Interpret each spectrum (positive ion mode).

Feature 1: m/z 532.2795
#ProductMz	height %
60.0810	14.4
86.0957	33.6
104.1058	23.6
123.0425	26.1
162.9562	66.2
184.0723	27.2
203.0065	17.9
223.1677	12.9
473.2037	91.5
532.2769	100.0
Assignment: Mass differences fit C3H9N to 473.2037. Low-mass fragments fit 104.1058 C5H14NO+, 86.0957 C5H12N+, 60.0810 C3H10N+. Commonly read as 104.1058 (choline), though other structures fit. No formula scored well. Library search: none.

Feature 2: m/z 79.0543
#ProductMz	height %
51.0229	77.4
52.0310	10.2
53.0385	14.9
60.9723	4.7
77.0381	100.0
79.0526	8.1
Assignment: Ion formula probably C6H7+.
Annotated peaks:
51.0229: C4H3+
53.0385: C4H5+

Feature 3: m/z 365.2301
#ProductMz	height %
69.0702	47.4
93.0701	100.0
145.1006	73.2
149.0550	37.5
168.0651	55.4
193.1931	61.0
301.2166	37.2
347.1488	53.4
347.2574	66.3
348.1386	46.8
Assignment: Low-mass fragments fit 145.1006 C11H13+, 93.0701 C7H9+, 69.0702 C5H9+. No formula scored well. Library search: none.

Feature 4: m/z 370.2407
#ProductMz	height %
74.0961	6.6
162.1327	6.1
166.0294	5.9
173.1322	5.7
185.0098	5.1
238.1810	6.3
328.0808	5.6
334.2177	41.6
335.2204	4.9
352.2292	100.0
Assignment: Ion formula probably C20H36NO3S+.
Annotated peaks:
74.0961: C4H12N+
173.1322: C13H17+
238.1810: C14H24NO2+
334.2177: C20H32NOS+
352.2292: C20H34NO2S+

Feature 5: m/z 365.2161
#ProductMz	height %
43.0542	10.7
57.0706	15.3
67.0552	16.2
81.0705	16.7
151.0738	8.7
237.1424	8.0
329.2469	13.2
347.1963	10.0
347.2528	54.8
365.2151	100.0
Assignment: Low-mass fragments fit 81.0705 C6H9+, 67.0552 C5H7+, 57.0706 C4H9+, 43.0542 C3H7+. No formula scored well. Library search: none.

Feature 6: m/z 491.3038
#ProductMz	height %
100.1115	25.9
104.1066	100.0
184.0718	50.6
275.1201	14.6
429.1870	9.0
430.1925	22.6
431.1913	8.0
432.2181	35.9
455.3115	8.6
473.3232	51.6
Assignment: Low-mass fragments fit 104.1066 C5H14NO+, 100.1115 C6H14N+. Commonly read as 104.1066 (choline), though other structures fit. No formula scored well. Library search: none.

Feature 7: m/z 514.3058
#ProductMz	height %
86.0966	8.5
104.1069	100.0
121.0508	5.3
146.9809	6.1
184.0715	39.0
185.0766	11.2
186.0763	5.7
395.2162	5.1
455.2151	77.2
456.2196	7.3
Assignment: Low-mass fragments fit 104.1069 C5H14NO+, 86.0966 C5H12N+. Commonly read as 104.1069 (choline), though other structures fit. No formula scored well. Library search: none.

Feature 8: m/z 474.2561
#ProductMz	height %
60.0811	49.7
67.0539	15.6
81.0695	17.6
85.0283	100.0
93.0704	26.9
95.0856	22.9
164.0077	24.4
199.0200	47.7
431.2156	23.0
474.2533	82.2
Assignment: Low-mass fragments fit 95.0856 C7H11+, 93.0704 C7H9+, 85.0283 C4H5O2+, 81.0695 C6H9+, 67.0539 C5H7+, 60.0811 C3H10N+. Commonly read as 85.0283 (the acylcarnitine marker), though other structures fit. No formula scored well. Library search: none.

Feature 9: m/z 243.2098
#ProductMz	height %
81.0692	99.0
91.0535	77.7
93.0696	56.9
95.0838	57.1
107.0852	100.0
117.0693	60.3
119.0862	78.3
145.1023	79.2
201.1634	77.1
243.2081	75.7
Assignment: Mass differences fit C3H6 to 201.1634. Low-mass fragments fit 119.0862 C9H11+, 117.0693 C9H9+, 107.0852 C8H11+, 93.0696 C7H9+, 81.0692 C6H9+. No formula scored well. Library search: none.

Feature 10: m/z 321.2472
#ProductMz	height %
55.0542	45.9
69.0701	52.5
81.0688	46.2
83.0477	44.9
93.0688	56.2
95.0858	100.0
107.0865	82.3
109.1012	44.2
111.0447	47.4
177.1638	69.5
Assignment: Low-mass fragments fit 111.0447 C6H7O2+, 109.1012 C8H13+, 107.0865 C8H11+, 95.0858 C7H11+, 69.0701 C5H9+, 55.0542 C4H7+. No formula scored well. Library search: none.

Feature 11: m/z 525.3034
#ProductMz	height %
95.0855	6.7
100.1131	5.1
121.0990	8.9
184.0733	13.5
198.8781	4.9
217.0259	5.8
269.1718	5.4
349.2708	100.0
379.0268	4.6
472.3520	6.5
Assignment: Mass differences fit C6H8O6 to 349.2708. Low-mass fragments fit 100.1131 C6H14N+, 95.0855 C7H11+. No formula scored well. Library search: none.

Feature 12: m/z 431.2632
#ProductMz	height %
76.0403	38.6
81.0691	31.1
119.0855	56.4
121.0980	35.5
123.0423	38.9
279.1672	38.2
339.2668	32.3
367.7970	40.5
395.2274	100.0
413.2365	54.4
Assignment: Low-mass fragments fit 119.0855 C9H11+, 76.0403 C2H6NO2+. No formula scored well. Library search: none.

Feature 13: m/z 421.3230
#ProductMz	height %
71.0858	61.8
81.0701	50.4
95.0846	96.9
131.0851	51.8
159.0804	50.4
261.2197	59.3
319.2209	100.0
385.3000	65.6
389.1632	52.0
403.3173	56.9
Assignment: Mass differences fit 2 H2O to 385.3000. Low-mass fragments fit 131.0851 C10H11+, 81.0701 C6H9+, 71.0858 C5H11+. No formula scored well. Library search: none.

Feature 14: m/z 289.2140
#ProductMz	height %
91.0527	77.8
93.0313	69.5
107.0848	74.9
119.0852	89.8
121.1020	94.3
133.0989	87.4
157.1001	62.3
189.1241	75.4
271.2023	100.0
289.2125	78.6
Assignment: Mass differences fit H2O to 271.2023. Low-mass fragments fit 121.1020 C9H13+, 119.0852 C9H11+. Tentative formulas, best first: C14H29N2O4+, score 0.16. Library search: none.

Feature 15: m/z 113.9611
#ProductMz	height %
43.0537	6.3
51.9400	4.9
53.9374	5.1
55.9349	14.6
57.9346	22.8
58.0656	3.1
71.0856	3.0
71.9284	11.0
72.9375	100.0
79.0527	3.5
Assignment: Reads as inorganic or metal-containing ion.

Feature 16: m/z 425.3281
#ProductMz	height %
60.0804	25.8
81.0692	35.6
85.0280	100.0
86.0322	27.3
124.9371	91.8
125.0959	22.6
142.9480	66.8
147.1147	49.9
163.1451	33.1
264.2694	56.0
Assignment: Low-mass fragments fit 85.0280 C4H5O2+, 81.0692 C6H9+, 60.0804 C3H10N+. Commonly read as 85.0280 (the acylcarnitine marker), though other structures fit. No formula scored well. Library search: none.

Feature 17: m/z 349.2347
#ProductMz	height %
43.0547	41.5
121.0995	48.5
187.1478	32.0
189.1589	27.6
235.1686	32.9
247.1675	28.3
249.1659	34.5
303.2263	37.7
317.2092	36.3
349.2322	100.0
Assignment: Mass differences fit CH4O to 317.2092. Low-mass fragments fit 43.0547 C3H7+. No formula scored well. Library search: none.

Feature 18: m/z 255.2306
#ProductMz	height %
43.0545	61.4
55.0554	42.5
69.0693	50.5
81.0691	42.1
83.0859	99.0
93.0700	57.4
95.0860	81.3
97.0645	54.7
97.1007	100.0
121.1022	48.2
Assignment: Ion C16H31O2+, likely [M+H]+ of C16H30O2; structure open.
Annotated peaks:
43.0545: C3H7+
69.0693: C5H9+
81.0691: C6H9+
83.0859: C6H11+
93.0700: C7H9+
95.0860: C7H11+
97.0645: C6H9O+
97.1007: C7H13+
121.1022: C9H13+

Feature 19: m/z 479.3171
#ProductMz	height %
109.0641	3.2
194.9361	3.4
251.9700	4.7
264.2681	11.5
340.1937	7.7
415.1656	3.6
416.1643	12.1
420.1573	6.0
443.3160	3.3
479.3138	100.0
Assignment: No formula scored well. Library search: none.

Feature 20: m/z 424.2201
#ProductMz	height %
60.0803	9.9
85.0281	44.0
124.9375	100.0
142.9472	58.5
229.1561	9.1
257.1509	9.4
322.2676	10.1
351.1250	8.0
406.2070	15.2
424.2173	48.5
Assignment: Mass differences fit H2O to 406.2070. Low-mass fragments fit 85.0281 C4H5O2+, 60.0803 C3H10N+. Commonly read as 85.0281 (the acylcarnitine marker), though other structures fit. No formula scored well. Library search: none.

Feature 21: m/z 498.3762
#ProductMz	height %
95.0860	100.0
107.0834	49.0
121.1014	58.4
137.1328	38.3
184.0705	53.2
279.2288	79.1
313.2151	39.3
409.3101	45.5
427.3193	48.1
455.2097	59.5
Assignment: Low-mass fragments fit 137.1328 C10H17+, 121.1014 C9H13+, 95.0860 C7H11+. No formula scored well. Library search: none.

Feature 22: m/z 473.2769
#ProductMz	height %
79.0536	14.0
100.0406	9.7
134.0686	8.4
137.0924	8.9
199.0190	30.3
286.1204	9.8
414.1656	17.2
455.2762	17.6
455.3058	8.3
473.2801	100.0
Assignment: Low-mass fragments fit 79.0536 C6H7+. No formula scored well. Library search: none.

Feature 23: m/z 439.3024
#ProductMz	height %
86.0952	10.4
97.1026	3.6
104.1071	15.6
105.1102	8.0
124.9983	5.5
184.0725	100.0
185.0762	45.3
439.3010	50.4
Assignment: Low-mass fragments fit 104.1071 C5H14NO+, 86.0952 C5H12N+. Commonly read as 104.1071 (choline), though other structures fit. No formula scored well. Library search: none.

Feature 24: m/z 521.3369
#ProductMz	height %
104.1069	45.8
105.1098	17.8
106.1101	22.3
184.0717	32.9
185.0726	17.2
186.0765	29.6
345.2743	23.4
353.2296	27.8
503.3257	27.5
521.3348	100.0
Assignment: Mass differences fit H2O to 503.3257. Low-mass fragments fit 104.1069 C5H14NO+. Commonly read as 104.1069 (choline), though other structures fit. No formula scored well. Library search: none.

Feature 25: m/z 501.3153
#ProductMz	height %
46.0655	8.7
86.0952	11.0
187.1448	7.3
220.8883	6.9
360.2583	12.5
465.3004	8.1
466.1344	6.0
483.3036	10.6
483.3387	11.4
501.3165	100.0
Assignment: Mass differences fit H2O to 483.3036. Low-mass fragments fit 86.0952 C5H12N+, 46.0655 C2H8N+. Commonly read as 86.0952 (leucine or isoleucine immonium), though other structures fit. No formula scored well. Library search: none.

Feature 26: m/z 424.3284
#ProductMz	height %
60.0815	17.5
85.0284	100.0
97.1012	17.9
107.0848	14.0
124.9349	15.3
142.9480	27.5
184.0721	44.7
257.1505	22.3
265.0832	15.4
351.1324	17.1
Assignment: Low-mass fragments fit 97.1012 C7H13+, 85.0284 C4H5O2+, 60.0815 C3H10N+. Commonly read as 85.0284 (the acylcarnitine marker), though other structures fit. No formula scored well. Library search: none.

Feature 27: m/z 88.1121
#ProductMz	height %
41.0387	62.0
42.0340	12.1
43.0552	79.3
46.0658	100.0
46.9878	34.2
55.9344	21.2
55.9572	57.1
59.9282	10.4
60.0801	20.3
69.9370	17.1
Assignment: Ion C5H14N+, likely [M+H]+ of C5H13N; structure open. Likely class: Organonitrogen compounds.
Annotated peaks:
41.0387: C3H5+
43.0552: C3H7+
46.0658: C2H8N+
60.0801: C3H10N+

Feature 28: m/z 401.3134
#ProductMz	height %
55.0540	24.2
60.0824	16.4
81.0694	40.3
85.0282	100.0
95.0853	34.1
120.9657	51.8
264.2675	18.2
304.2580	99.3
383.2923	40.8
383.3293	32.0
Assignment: Low-mass fragments fit 95.0853 C7H11+, 85.0282 C4H5O2+, 81.0694 C6H9+, 55.0540 C4H7+. Commonly read as 85.0282 (the acylcarnitine marker), though other structures fit. No formula scored well. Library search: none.

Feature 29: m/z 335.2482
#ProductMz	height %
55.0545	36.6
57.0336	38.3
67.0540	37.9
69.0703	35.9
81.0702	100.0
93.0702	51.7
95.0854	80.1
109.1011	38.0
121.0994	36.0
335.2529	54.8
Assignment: Low-mass fragments fit 109.1011 C8H13+, 95.0854 C7H11+, 93.0702 C7H9+, 81.0702 C6H9+, 69.0703 C5H9+, 67.0540 C5H7+, 57.0336 C3H5O+, 55.0545 C4H7+. Tentative formulas, best first: C23H31N2+, score 0.30. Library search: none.

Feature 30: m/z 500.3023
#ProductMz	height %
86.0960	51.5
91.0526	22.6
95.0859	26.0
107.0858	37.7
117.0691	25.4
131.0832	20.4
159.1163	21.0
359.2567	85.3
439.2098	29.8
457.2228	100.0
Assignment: Low-mass fragments fit 159.1163 C12H15+, 107.0858 C8H11+, 95.0859 C7H11+, 86.0960 C5H12N+. Commonly read as 86.0960 (leucine or isoleucine immonium), though other structures fit. No formula scored well. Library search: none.

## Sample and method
Species: Homo sapiens
Instrument: 6545 Q-TOF LC/MS
Title: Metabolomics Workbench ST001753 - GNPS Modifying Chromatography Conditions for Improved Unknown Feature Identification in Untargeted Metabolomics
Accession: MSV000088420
